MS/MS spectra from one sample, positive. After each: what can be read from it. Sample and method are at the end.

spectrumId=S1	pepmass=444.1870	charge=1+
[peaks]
87.0441 / 16 (C4H7O2+), 89.0598 / 14 (C4H9O2+), 99.0441 / 7 (C5H7O2+), 103.0390 / 100 (C4H7O3+), 117.0546 / 7 (C5H9O3+), 133.0860 / 9 (C6H13O3+), 147.0656 / 13 (C6H11O4+), 257.1174 / 5, 271.1352 / 5, 285.1148 / 6,
299.1304 / 7, 301.1463 / 5, 303.1255 / 5, 317.1414 / 9, 327.1256 / 6, 327.1624 / 5, 335.1526 / 5, 345.1369 / 14, 345.1732 / 6, 349.1317 / 7,
363.1480 / 18, 373.1315 / 8, 373.1693 / 7, 381.1553 / 9 (C19H25O8+), 391.1425 / 18, 391.1810 / 9, 409.1542 / 22, 427.1609 / 6 (C20H27O10+)
Annotation: Likely formula C20H26O10 ([M+NH4]+, ion C20H30NO10+). This scan alone may not settle the call. Confidence 0.93. Observed at 290 s.

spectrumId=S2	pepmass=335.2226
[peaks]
80.0546 / 15, 87.0442 / 9 (C4H7O2+), 89.0598 / 100, 90.0630 / 3, 102.0676 / 14, 124.0808 / 8, 128.0705 / 2, 131.0704 / 2, 133.0859 / 60, 134.0891 / 2,
146.0939 / 4, 155.0989 / 6, 164.1047 / 2, 177.1122 / 19, 199.1253 / 5, 205.1006 / 2, 221.1380 / 5, 229.1205 / 3, 259.1452 / 2, 271.1335 / 3,
283.1749 / 3, 289.1458 / 2, 317.1451 / 4
Annotation: Likely formula C20H30O4 ([M+H]+, ion C20H31O4+). Confidence 0.77. Observed at 282 s.
Chance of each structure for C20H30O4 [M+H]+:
- Prostaglandin J2, CCCCCC(O)C=CC1C(=O)C=CC1CC=CCCCC(=O)O: 28%
- something else: 72%

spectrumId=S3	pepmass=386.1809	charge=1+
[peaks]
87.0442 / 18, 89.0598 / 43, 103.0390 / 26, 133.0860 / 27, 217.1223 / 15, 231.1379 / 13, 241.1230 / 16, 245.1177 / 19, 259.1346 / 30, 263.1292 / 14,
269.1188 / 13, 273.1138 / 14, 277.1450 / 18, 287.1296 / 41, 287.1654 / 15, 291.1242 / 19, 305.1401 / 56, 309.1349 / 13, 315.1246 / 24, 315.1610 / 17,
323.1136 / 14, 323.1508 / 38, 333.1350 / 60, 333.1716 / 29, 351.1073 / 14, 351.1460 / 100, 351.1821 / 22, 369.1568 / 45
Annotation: Ion formula C18H28NO8+; adduct and structure open. This scan alone may not settle the call. Observed at 305 s.

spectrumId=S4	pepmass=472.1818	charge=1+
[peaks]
109.0649 / 25 (C7H9O+), 123.0804 / 24 (C8H11O+), 257.1171 / 28 (C16H17O3+), 269.1170 / 24, 285.1123 / 30, 299.1282 / 29 (C18H19O4+), 303.1234 / 26 (C17H19O5+), 313.1071 / 26 (C18H17O5+), 327.1227 / 39 (C19H19O5+), 327.1593 / 25 (C20H23O4+),
329.1379 / 22 (C19H21O5+), 331.1176 / 23 (C18H19O6+), 345.1335 / 44 (C19H21O6+), 355.1169 / 32 (C20H19O6+), 355.1543 / 32, 359.1120 / 24 (C19H19O7+), 363.1440 / 25 (C19H23O7+), 373.1277 / 70 (C20H21O7+), 373.1662 / 45, 377.1211 / 30,
391.1372 / 90, 401.1216 / 40, 401.1605 / 46, 409.1505 / 45 (C20H25O9+), 419.1257 / 80, 419.1738 / 48, 437.1400 / 100, 455.1526 / 33
Annotation: Likely formula C21H26O11 ([M+NH4]+, ion C21H30NO11+). Confidence 0.96. Observed at 261 s.

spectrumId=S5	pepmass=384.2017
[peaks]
87.0442 / 34 (C4H7O2+), 89.0598 / 43 (C4H9O2+), 103.0390 / 15 (C4H7O3+), 133.0860 / 21 (C6H13O3+), 215.1072 / 17, 229.1224 / 22, 231.1377 / 15 (C15H19O2+), 243.1016 / 15, 243.1382 / 21 (C16H19O2+), 257.1180 / 29 (C16H17O3+),
257.1542 / 15 (C17H21O2+), 259.1338 / 21 (C16H19O3+), 261.1129 / 16, 275.1287 / 27 (C16H19O4+), 285.1132 / 27 (C17H17O4+), 285.1493 / 42 (C18H21O3+), 289.1083 / 16, 303.1237 / 58 (C17H19O5+), 303.1600 / 43 (C18H23O4+), 313.1444 / 25 (C19H21O4+),
321.1344 / 54 (C17H21O6+), 321.1707 / 17 (C18H25O5+), 331.1182 / 50, 331.1551 / 56 (C19H23O5+), 349.1288 / 100, 349.1661 / 69, 367.1395 / 73, 367.1773 / 33
Annotation: Likely formula C19H26O7 ([M+NH4]+, ion C19H30NO7+). Confidence 0.98. Observed at 304 s.

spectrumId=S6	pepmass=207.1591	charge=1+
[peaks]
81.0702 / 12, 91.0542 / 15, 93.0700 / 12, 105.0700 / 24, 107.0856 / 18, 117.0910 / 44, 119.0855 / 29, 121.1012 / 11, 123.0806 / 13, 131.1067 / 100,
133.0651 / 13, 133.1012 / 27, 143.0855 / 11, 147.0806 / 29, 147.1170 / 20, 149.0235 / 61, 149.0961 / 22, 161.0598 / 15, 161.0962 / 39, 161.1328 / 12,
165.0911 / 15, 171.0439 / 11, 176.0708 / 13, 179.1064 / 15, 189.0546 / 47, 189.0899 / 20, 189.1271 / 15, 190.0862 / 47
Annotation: Likely formula C10H22O4 ([M+H]+, ion C10H23O4+). Observed at 275 s.

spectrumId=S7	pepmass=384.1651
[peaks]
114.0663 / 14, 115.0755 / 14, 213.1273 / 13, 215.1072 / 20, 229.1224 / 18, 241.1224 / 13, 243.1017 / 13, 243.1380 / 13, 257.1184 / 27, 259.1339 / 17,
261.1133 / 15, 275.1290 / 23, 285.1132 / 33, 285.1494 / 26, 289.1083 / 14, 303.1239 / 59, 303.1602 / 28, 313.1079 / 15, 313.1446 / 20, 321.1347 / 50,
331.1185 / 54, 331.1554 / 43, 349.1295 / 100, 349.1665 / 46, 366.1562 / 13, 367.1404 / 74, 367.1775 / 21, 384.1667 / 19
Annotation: Likely formula C18H22O8 ([M+NH4]+, ion C18H26NO8+). Observed at 271 s.

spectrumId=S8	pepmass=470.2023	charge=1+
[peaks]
107.0856 / 19 (C8H11+), 109.0649 / 22 (C7H9O+), 173.0961 / 20 (C12H13O+), 241.1228 / 19 (C16H17O2+), 283.1333 / 24, 297.1485 / 20 (C19H21O3+), 309.1485 / 18 (C20H21O3+), 311.1281 / 22 (C19H19O4+), 315.1592 / 18 (C19H23O4+), 325.1437 / 35 (C20H21O4+),
327.1598 / 20 (C20H23O4+), 329.1384 / 28 (C19H21O5+), 343.1175 / 20 (C19H19O6+), 343.1541 / 41 (C20H23O5+), 353.1381 / 32 (C21H21O5+), 357.1333 / 27 (C20H21O6+), 371.1492 / 71 (C21H23O6+), 375.1449 / 27 (C20H23O7+), 389.1212 / 30, 389.1599 / 70 (C21H25O7+),
393.1560 / 19, 399.1402 / 44, 399.1917 / 22, 407.1762 / 34, 417.1543 / 93 (C22H25O8+), 435.1198 / 25, 435.1695 / 100, 453.1831 / 37
Annotation: Likely formula C22H28O10 ([M+NH4]+, ion C22H32NO10+). Confidence 0.95. Observed at 289 s.

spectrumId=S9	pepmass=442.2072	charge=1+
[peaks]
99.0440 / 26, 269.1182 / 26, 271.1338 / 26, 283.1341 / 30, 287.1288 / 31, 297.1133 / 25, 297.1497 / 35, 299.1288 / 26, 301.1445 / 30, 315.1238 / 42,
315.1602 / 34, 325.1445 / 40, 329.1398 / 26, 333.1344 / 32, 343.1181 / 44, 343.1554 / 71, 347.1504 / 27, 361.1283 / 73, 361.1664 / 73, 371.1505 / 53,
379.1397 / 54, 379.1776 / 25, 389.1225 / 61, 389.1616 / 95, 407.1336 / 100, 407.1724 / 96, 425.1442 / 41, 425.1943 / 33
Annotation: Likely formula C21H28O9 ([M+NH4]+, ion C21H32NO9+). Observed at 296 s.

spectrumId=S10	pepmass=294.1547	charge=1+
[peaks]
87.0442 / 100 (C4H7O2+), 95.0491 / 4, 99.0441 / 3, 105.0547 / 32 (C4H9O3+), 107.0491 / 4, 111.0441 / 14 (C6H7O2+), 129.0547 / 3, 131.0855 / 3, 149.0964 / 4, 155.0704 / 32 (C8H11O3+),
159.0806 / 7 (C11H11O+), 163.0754 / 6 (C10H11O2+), 173.0810 / 29 (C8H13O4+), 177.0911 / 24 (C11H13O2+), 187.0754 / 4, 191.0914 / 22 (C8H15O5+), 195.1015 / 4 (C11H15O3+), 205.0860 / 19 (C12H13O3+), 213.0679 / 7, 223.0967 / 7 (C12H15O4+),
231.0789 / 10, 241.0629 / 13, 248.1278 / 4, 259.0736 / 21, 259.1148 / 5, 276.1242 / 5, 276.1611 / 3, 277.0838 / 42
Annotation: [M+NH4]+ of C12H20O7; a weak lead is 3R-[3R-(3R-Hydroxybutyryloxy)-butyryloxy)buteric acid, CC(O)CC(=O)OC(C)CC(=O)OC(C)CC(=O)O or something close to it. Confidence 0.51. Observed at 307 s.
Chance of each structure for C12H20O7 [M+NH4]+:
- 3R-[3R-(3R-Hydroxybutyryloxy)-butyryloxy)buteric acid, CC(O)CC(=O)OC(C)CC(=O)OC(C)CC(=O)O: 36%
- something else: 64%

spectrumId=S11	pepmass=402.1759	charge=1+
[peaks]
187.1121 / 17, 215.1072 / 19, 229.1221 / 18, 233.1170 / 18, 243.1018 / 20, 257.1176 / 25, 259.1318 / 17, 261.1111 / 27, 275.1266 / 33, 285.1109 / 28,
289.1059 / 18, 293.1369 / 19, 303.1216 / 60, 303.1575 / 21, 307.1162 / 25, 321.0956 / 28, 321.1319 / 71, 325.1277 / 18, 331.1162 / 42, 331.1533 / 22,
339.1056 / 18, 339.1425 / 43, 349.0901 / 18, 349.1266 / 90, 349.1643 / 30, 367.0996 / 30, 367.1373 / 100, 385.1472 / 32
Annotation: Likely formula C18H24O9 ([M+NH4]+, ion C18H28NO9+). Observed at 264 s.

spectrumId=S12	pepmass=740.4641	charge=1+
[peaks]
87.0442 / 22 (C4H7O2+), 89.0598 / 100 (C4H9O2+), 95.0492 / 2, 99.0442 / 2, 117.0911 / 2, 131.0704 / 6 (C6H11O3+), 133.0860 / 63 (C6H13O3+), 175.0968 / 2, 177.1125 / 12 (C8H17O4+)
Annotation: Likely HO-PEG16-OH, OCCOCCOCCOCCOCCOCCOCCOCCOCCOCCOCCOCCOCCOCCOCCOCCO (C32H66O17, [M+NH4]+). Class: Organooxygen compounds. Confidence 0.83. Observed at 305 s.
Chance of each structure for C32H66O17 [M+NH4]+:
- HO-PEG16-OH, OCCOCCOCCOCCOCCOCCOCCOCCOCCOCCOCCOCCOCCOCCOCCOCCO: 83%
- something else: 17%

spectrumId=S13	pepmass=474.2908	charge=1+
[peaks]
81.0701 / 5 (C6H9+), 83.0492 / 5 (C5H7O+), 87.0442 / 100 (C4H7O2+), 89.0598 / 59 (C4H9O2+), 95.0493 / 6 (C6H7O+), 99.0441 / 7 (C5H7O2+), 103.0390 / 61 (C4H7O3+), 109.0648 / 6 (C7H9O+), 123.0804 / 5 (C8H11O+), 127.0754 / 14 (C7H11O2+),
131.0703 / 7 (C6H11O3+), 133.0860 / 44 (C6H13O3+), 136.0619 / 7, 147.0653 / 8 (C6H11O4+), 157.0862 / 8 (C8H13O3+), 177.1122 / 8 (C8H17O4+), 333.1339 / 5, 347.1495 / 5, 357.1333 / 6, 361.1285 / 5,
375.1443 / 11, 393.1557 / 11, 403.1313 / 8, 403.1767 / 6, 411.1700 / 6, 421.1441 / 13, 421.1914 / 5, 439.1581 / 11
Annotation: Likely formula C20H40O11 ([M+NH4]+, ion C20H44NO11+). This scan alone may not settle the call. Confidence 0.91. Observed at 295 s.
Chance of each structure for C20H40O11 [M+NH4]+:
- CCOC(=O)COCCOCCOCCOCCOCCOCCOCCOCCO (in silico): 18%
- something else: 82%

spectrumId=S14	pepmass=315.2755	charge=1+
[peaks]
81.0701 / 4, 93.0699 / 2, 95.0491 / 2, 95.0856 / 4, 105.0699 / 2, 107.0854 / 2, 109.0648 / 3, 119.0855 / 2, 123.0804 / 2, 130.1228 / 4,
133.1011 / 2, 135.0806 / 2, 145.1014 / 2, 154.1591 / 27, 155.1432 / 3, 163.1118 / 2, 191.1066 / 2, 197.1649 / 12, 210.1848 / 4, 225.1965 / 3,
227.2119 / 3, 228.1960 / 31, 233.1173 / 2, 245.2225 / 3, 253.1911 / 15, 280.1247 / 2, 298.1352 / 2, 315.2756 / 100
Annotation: Small ions: 154.1591 C10H20N+, 130.1228 C7H16NO+, 109.0648 C7H9O+, 107.0854 C8H11+, 105.0699 C8H9+, 95.0856 C7H11+, 95.0491 C6H7O+, 93.0699 C7H9+, 81.0701 C6H9+. Tentative formulas, best first: C16H35N4O2+ 0.20. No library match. Observed at 294 s.

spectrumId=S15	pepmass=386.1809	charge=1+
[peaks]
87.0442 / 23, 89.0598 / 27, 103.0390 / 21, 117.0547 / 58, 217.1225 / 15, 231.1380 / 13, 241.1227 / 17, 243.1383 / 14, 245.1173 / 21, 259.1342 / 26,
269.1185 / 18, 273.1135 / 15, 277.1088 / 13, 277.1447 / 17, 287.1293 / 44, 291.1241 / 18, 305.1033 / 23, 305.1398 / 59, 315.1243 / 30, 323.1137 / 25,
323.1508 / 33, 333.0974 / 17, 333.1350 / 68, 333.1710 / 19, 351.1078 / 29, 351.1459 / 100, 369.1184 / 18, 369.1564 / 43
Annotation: Likely formula C18H24O8 ([M+NH4]+, ion C18H28NO8+). Observed at 274 s.

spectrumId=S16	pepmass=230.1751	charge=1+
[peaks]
84.0809 / 2, 112.1121 / 29 (C7H14N+), 130.1227 / 33 (C7H16NO+), 167.1068 / 3, 174.1125 / 100 (C8H16NO3+), 195.1019 / 4, 213.1123 / 4, 230.1744 / 35 (C12H24NO3+ precursor)
Annotation: Likely Icaridin, CCC(C)OC(=O)N1CCCCC1CCO (C12H23NO3, [M+H]+). Confidence 0.81. Observed at 277 s.
Chance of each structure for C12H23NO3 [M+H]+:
- Icaridin, CCC(C)OC(=O)N1CCCCC1CCO: 81%
- something else: 19%

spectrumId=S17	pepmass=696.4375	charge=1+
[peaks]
87.0442 / 18 (C4H7O2+), 89.0598 / 100 (C4H9O2+), 131.0703 / 5 (C6H11O3+), 133.0860 / 56 (C6H13O3+), 175.0964 / 2, 177.1123 / 12 (C8H17O4+)
Annotation: Likely HO-PEG15-OH, OCCOCCOCCOCCOCCOCCOCCOCCOCCOCCOCCOCCOCCOCCOCCO (C30H62O16, [M+NH4]+). Class: Organooxygen compounds. Confidence 0.89. Observed at 298 s.
Chance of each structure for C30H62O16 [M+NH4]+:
- HO-PEG15-OH, OCCOCCOCCOCCOCCOCCOCCOCCOCCOCCOCCOCCOCCOCCOCCO: 89%
- something else: 11%

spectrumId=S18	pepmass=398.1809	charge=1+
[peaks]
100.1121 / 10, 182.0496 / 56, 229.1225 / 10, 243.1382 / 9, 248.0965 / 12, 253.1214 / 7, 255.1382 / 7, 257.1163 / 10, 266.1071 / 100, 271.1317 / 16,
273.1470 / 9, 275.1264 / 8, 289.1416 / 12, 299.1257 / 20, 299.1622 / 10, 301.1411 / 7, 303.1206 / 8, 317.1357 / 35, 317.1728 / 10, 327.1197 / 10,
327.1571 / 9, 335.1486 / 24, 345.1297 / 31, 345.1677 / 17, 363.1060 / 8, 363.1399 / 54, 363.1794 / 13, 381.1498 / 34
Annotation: Ion formula C19H28NO8+; adduct and structure open. This scan alone may not settle the call. Much of the strong signal is not assigned to this ion. Observed at 308 s.

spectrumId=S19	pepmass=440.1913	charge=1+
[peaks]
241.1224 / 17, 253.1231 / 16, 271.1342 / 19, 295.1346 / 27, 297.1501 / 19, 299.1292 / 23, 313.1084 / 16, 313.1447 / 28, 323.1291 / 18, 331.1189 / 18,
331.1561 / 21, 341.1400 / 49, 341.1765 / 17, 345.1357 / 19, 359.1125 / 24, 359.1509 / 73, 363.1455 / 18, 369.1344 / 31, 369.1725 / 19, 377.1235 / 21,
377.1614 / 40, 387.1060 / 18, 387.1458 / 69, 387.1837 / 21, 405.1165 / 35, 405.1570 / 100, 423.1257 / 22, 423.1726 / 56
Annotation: Likely formula C21H26O9 ([M+NH4]+, ion C21H30NO9+). Observed at 279 s.

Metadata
Source given for the study: environmental samples
Mass spectrometer: Q Exactive
Study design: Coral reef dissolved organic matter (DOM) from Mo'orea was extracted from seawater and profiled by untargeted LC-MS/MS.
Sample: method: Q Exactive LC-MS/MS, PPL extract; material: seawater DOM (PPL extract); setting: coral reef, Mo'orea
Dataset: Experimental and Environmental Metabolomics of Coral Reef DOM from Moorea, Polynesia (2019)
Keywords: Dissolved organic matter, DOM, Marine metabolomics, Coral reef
